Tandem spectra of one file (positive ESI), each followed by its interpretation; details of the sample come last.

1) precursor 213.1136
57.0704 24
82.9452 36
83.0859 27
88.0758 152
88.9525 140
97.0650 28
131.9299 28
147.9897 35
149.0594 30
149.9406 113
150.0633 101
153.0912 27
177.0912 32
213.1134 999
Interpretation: Tentative composition C12H13N4+. Another ion of the same compound would help confirm this. RT 259 s.

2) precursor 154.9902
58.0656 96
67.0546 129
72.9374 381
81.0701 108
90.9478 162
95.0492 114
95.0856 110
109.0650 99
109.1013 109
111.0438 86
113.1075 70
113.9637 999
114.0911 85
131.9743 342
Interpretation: Probably not a sample metabolite as such: iron adduct ion, FeC4H7N2O+. RT 228 s.

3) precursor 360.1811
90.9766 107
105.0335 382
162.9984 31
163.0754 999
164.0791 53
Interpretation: [M+NH4]+ of C20H22O5; best candidate, uncertain: Di(propylene glycol) dibenzoate, CC(COCC(C)OC(=O)c1ccccc1)OC(=O)c1ccccc1. Likely class: Benzene and substituted derivatives. RT 241 s.
Peaks: m/z 163.0754 C10H11O2+ | m/z 105.0335 C7H5O+
Ranked candidates for C20H22O5 [M+NH4]+: Di(propylene glycol) dibenzoate, CC(COCC(C)OC(=O)c1ccccc1)OC(=O)c1ccccc1: 0.62 | 2-(2-benzoyloxypropoxy)propyl benzoate, CC(COC(=O)c1ccccc1)OCC(C)OC(=O)c1ccccc1: 0.14 | 2-(1-benzoyloxypropan-2-yloxy)propyl benzoate, CC(COC(=O)c1ccccc1)OC(C)COC(=O)c1ccccc1: 0.06 | 3-(3-benzoyloxypropoxy)propyl benzoate, O=C(OCCCOCCCOC(=O)c1ccccc1)c1ccccc1: 0.04 | not listed: 0.14

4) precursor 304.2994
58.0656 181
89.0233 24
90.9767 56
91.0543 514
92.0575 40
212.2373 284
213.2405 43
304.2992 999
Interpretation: Tentatively Benzododecinium, CCCCCCCCCCCC[N+](C)(C)Cc1ccccc1 or a related isomer (C21H38N, [M]+). Likely class: Benzene and substituted derivatives. RT 242 s.
Peaks: m/z 304.2992 precursor | m/z 212.2373 C14H30N+ (loss of C7H8) | m/z 91.0543 C7H7+ | m/z 58.0656 C3H8N+
Ranked candidates for C21H38N [M]+: Benzododecinium, CCCCCCCCCCCC[N+](C)(C)Cc1ccccc1: 0.54 | not listed: 0.46

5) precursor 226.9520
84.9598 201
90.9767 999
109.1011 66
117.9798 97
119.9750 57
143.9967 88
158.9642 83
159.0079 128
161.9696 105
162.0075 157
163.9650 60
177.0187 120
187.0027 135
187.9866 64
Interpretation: Probably not a sample metabolite as such: salt cluster ion, C3HO4F3Na3+. RT 239 s.

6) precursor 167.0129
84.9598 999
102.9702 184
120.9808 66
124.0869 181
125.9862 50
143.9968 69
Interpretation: Probably not a sample metabolite as such: calcium adduct ion, CaC5H7N2O2+. RT 230 s.

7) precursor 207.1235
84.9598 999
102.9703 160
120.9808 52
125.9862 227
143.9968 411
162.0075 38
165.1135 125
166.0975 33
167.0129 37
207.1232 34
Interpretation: Tentative composition C10H15N4O+. Another ion of the same compound would help confirm this. Some main peaks are unassigned, so the spectrum may be mixed. RT 248 s.

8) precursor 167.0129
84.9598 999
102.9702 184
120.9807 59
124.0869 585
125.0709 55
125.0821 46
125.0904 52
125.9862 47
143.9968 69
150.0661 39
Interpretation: Probably not a sample metabolite as such: calcium adduct ion, CaC5H7N2O2+. RT 261 s.

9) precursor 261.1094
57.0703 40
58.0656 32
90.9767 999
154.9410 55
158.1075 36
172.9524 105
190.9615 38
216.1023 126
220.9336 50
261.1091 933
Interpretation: The ion is C13H18NaO4+. Another ion of the same compound would help confirm this. Some main peaks are unassigned, so the spectrum may be mixed. RT 243 s.

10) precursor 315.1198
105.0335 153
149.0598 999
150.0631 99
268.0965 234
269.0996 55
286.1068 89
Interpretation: Formula candidates: C14H23N2O2S2+, score 0.17. RT 244 s.

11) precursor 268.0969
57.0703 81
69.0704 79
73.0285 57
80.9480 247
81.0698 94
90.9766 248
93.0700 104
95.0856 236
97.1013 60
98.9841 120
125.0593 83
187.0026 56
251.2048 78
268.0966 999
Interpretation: Tentative composition C16H14NO3+. This scan alone may not settle the call. RT 240 s.

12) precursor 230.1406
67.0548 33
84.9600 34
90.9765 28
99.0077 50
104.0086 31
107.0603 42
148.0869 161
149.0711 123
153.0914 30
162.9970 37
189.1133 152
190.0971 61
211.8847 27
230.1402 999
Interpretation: Tentative composition C12H16N5+. RT 253 s.

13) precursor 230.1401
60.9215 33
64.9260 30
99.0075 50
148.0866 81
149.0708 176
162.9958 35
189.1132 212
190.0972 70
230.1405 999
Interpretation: Tentative composition C12H16N5+. This scan alone may not settle the call. RT 238 s.

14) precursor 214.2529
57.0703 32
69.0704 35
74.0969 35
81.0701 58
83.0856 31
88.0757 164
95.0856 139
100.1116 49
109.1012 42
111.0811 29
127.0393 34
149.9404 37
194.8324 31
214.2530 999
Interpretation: Tentative composition C14H32N+. RT 235 s.

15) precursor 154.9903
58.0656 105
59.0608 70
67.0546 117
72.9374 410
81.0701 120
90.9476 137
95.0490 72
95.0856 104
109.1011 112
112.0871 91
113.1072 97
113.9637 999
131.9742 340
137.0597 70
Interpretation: Probably not a sample metabolite as such: iron adduct ion, FeC4H7N2O+. RT 239 s.

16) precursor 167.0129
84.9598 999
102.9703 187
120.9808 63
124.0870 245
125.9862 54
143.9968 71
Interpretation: Probably not a sample metabolite as such: calcium adduct ion, CaC5H7N2O2+. RT 241 s.

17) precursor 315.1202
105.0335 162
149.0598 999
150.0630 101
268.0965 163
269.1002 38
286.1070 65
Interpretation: Unassigned. RT 255 s.

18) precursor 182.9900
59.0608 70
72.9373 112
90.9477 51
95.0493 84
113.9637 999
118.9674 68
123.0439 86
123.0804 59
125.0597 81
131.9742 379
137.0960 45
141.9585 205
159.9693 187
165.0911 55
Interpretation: Likely inorganic or metal-containing ion. This scan alone may not settle the call. RT 253 s.

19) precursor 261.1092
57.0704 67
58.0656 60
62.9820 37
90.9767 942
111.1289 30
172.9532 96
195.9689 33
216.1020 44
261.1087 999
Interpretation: Likely inorganic or metal-containing ion. RT 254 s.

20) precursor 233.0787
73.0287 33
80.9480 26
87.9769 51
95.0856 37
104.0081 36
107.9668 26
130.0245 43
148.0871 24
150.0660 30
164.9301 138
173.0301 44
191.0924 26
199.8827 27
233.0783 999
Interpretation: The ion is C11H14NaO4+. Another ion of the same compound would help confirm this. RT 252 s.

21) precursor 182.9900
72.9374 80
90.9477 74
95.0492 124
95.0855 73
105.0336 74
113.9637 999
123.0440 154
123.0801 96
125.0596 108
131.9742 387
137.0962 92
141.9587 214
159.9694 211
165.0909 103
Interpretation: Likely inorganic or metal-containing ion. This scan alone may not settle the call. RT 232 s.

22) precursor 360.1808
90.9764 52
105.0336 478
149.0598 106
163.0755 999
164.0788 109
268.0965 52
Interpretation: [M+NH4]+ of C20H22O5; best candidate, uncertain: Di(propylene glycol) dibenzoate, CC(COCC(C)OC(=O)c1ccccc1)OC(=O)c1ccccc1. Likely class: Benzene and substituted derivatives. RT 231 s.
Peaks: m/z 163.0755 C10H11O2+ | m/z 149.0598 C9H9O2+ | m/z 105.0336 C7H5O+
Ranked candidates for C20H22O5 [M+NH4]+: Di(propylene glycol) dibenzoate, CC(COCC(C)OC(=O)c1ccccc1)OC(=O)c1ccccc1: 0.62 | 2-(2-benzoyloxypropoxy)propyl benzoate, CC(COC(=O)c1ccccc1)OCC(C)OC(=O)c1ccccc1: 0.14 | 2-(1-benzoyloxypropan-2-yloxy)propyl benzoate, CC(COC(=O)c1ccccc1)OC(C)COC(=O)c1ccccc1: 0.06 | 3-(3-benzoyloxypropoxy)propyl benzoate, O=C(OCCCOCCCOC(=O)c1ccccc1)c1ccccc1: 0.04 | not listed: 0.14

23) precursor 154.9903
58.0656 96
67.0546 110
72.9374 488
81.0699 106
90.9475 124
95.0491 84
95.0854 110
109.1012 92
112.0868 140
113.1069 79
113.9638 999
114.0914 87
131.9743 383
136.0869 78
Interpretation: Probably not a sample metabolite as such: iron adduct ion, FeC4H7N2O+. RT 249 s.

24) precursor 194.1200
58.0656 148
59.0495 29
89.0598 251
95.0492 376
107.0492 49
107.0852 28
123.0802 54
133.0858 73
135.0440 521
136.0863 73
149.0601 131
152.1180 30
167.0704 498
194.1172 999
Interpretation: Ion C11H16NO2+, likely [M+H]+ of C11H15NO2; structure open. RT 241 s.
Peaks: m/z 194.1172 precursor | m/z 149.0601 C9H9O2+ (loss of C2H7N) | m/z 135.0440 C8H7O2+ (loss of C3H9N) | m/z 123.0802 C8H11O+ (loss of C3H5NO) | m/z 107.0852 C8H11+ (loss of C3H5NO2) | m/z 107.0492 C7H7O+ (loss of C4H9NO) | m/z 95.0492 C6H7O+ (loss of C5H9NO) | m/z 59.0495 C3H7O+ | m/z 58.0656 C3H8N+

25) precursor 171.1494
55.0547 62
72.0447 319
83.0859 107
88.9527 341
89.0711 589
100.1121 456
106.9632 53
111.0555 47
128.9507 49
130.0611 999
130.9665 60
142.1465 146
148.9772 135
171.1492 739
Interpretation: Ion C9H19N2O+, likely [M+H]+ of C9H18N2O; structure open. RT 243 s.
Peaks: m/z 171.1492 precursor | m/z 100.1121 C6H14N+ (loss of C3H5NO) | m/z 89.0711 C3H9N2O+ (loss of C6H10) | m/z 83.0859 C6H11+ (loss of C3H8N2O) | m/z 72.0447 C3H6NO+ (loss of C6H13N) | m/z 55.0547 C4H7+
Ranked candidates for C9H18N2O [M+H]+: 2-amino-N-cyclohexylpropanamide, CC(N)C(=O)NC1CCCCC1: 0.25 | 1-Cyclohexyl-3-ethylurea, CCNC(=O)NC1CCCCC1: 0.12 | not listed: 0.63

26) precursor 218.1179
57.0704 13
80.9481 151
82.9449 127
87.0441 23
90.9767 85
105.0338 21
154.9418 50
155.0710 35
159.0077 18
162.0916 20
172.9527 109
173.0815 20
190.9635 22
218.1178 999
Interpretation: Low-mass fragments fit 87.0441 C4H7O2+, 57.0704 C4H9+. RT 241 s.

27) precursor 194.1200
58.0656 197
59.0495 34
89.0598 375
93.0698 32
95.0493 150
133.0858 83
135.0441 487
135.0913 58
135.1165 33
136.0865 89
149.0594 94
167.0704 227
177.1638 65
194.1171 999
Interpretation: Ion C11H16NO2+, likely [M+H]+ of C11H15NO2; structure open. RT 261 s.
Peaks: m/z 194.1171 precursor | m/z 149.0594 C9H9O2+ (loss of C2H7N) | m/z 135.1165 C10H15+ (loss of CHNO2) | m/z 135.0441 C8H7O2+ (loss of C3H9N) | m/z 95.0493 C6H7O+ (loss of C5H9NO) | m/z 93.0698 C7H9+ | m/z 59.0495 C3H7O+ | m/z 58.0656 C3H8N+

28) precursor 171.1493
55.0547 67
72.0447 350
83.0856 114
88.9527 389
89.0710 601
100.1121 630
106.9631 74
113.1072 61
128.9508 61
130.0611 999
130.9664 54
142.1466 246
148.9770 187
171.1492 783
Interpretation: Ion C9H19N2O+, likely [M+H]+ of C9H18N2O; structure open. RT 233 s.
Peaks: m/z 171.1492 precursor | m/z 113.1072 C6H13N2+ (loss of C3H6O) | m/z 100.1121 C6H14N+ (loss of C3H5NO) | m/z 89.0710 C3H9N2O+ (loss of C6H10) | m/z 83.0856 C6H11+ (loss of C3H8N2O) | m/z 72.0447 C3H6NO+ (loss of C6H13N) | m/z 55.0547 C4H7+
Ranked candidates for C9H18N2O [M+H]+: 2-amino-N-cyclohexylpropanamide, CC(N)C(=O)NC1CCCCC1: 0.25 | 1-Cyclohexyl-3-ethylurea, CCNC(=O)NC1CCCCC1: 0.12 | not listed: 0.63

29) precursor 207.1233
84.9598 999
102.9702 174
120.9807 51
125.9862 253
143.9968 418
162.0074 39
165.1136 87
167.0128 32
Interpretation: Tentative composition C10H15N4O+. This spectrum alone may not be enough to confirm it. Some main peaks are unassigned, so the spectrum may be mixed. RT 237 s.

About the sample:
Sample origin: Homo sapiens
MS platform: Q Exactive
This injection: method: C18 reverse phase, positive ESI, Q Exactive; extract: ethanol-water (9:1); run type: standard
Accession: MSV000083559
